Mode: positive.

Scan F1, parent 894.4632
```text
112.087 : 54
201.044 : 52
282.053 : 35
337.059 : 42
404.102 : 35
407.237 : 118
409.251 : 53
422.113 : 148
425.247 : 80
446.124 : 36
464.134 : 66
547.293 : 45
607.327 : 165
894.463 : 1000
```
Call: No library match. No formula scored well. Fragments with one fitting formula: 112.087 C5H10N3+. Elutes at 4.8 min.

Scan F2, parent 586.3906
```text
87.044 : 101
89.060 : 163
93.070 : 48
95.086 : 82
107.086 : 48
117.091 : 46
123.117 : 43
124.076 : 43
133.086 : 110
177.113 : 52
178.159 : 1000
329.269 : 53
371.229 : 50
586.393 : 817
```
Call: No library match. No formula scored well. Fragments with one fitting formula: 95.086 C7H11+, 89.060 C4H9O2+, 87.044 C4H7O2+. Commonly read as 89.060 (polyethylene glycol unit), though other structures fit. Elutes at 4.8 min.

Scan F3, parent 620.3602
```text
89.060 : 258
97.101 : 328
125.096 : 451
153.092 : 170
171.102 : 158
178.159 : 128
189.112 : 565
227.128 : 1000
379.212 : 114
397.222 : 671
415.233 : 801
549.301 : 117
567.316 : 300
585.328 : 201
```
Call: Tentative composition C30H54NO12+. Elutes at 4.9 min.
Annotated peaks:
- 89.060: C4H9O2+
- 97.101: C7H13+
- 125.096: C8H13O+
- 153.092: C9H13O2+
- 171.102: C9H15O3+
- 178.159: C12H20N+
- 189.112: C9H17O4+
- 227.128: C12H19O4+
- 397.222: C21H33O7+
- 415.233: C21H35O8+
- 567.316: C30H47O10+ (2 H2O + NH3 lost)
- 585.328: C30H49O11+ (H2O + NH3 lost)

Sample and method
Sample origin: Amycolatopsis
Acquired on: Q-Exactive
Preparation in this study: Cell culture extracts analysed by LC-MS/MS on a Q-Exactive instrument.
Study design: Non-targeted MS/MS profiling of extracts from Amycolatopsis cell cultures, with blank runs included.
Material: cell culture extract
Method: Q-Exactive LC-MS/MS
Dataset: Amycolatopsis Extracts
MassIVE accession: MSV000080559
